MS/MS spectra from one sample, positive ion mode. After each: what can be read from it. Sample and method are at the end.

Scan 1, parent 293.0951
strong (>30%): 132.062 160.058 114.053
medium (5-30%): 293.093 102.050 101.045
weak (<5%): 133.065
Ion formula C10H17N2O8+; adduct and structure open. This scan alone may not settle the call. RT 209 s.

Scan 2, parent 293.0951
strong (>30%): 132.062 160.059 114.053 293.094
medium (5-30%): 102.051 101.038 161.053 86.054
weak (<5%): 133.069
Tentative composition C10H17N2O8+. This scan alone may not settle the call. RT 210 s.

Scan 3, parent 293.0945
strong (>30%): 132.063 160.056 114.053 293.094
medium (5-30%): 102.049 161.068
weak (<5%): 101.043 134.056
Ion formula C10H17N2O8+; adduct and structure open. This scan alone may not settle the call. RT 212 s.

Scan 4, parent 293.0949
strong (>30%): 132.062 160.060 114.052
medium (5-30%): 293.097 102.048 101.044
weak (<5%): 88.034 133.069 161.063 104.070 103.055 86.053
Ion formula C10H17N2O8+; adduct and structure open. This scan alone may not settle the call. RT 214 s.

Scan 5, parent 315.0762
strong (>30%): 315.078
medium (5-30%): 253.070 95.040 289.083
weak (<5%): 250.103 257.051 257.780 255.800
Tentative composition C10H16N2NaO8+. This ion alone may not settle the call. RT 215 s.

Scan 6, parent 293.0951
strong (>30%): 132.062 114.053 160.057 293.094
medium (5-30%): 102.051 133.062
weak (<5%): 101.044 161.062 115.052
Ion formula C10H17N2O8+; adduct and structure open. This scan alone may not settle the call. RT 215 s.

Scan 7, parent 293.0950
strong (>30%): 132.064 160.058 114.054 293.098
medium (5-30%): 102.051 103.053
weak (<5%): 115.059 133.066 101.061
[M+H]+ of C10H16N2O8, probably EDTA, O=C(O)CN(CCN(CC(=O)O)CC(=O)O)CC(=O)O. This scan alone may not settle the call. (p = 0.70). RT 217 s.
Possible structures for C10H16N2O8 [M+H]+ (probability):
EDTA, O=C(O)CN(CCN(CC(=O)O)CC(=O)O)CC(=O)O 0.70
O=COCN(CCN(CC(=O)O)CC(=O)O)CC(=O)O 0.04
O=CC(O)N(CCN(CC(=O)O)CC(=O)O)CC(=O)O 0.04
other 0.22
Peaks:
293.098: C10H17N2O8+ (precursor)
132.064: C5H10NO3+
114.054: C5H8NO2+

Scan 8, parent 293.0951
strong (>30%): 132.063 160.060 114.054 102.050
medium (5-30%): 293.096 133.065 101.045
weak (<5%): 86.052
Ion formula C10H17N2O8+; adduct and structure open. This scan alone may not settle the call. RT 218 s.

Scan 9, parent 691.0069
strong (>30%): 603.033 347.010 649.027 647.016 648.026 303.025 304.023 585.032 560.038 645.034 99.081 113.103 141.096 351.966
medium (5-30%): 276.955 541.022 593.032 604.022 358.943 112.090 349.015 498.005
Losses from the precursor: CO2 to 647.016, H3PO4 to 593.032. Formula: undetermined. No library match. RT 219 s.

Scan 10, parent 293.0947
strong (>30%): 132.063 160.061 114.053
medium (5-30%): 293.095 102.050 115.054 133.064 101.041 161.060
Tentative composition C10H17N2O8+. This scan alone may not settle the call. RT 220 s.

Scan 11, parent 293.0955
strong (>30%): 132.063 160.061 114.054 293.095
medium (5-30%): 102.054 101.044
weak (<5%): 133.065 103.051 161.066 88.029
Ion formula C10H17N2O8+; adduct and structure open. This scan alone may not settle the call. RT 222 s.

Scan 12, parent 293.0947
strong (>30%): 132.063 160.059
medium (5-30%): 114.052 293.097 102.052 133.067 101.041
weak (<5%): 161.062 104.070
Ion formula C10H17N2O8+; adduct and structure open. This scan alone may not settle the call. RT 223 s.

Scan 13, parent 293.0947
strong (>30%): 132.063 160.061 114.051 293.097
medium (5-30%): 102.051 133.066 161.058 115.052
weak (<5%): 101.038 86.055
Ion formula C10H17N2O8+; adduct and structure open. This scan alone may not settle the call. RT 224 s.

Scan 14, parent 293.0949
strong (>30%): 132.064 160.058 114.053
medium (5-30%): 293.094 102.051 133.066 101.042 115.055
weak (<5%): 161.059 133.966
Ion formula C10H17N2O8+; adduct and structure open. This scan alone may not settle the call. RT 225 s.

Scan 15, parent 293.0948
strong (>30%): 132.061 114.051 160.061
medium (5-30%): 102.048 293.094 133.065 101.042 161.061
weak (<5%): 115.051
Ion formula C10H17N2O8+; adduct and structure open. This scan alone may not settle the call. Much of the strong signal is not assigned to this ion. RT 226 s.

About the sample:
Source: Homo sapiens
Mass spectrometer: micrOTOF-Q II
Project: Study on the metabolomics and lipidomics approach of cells infected by SARS-CoV-2 virus
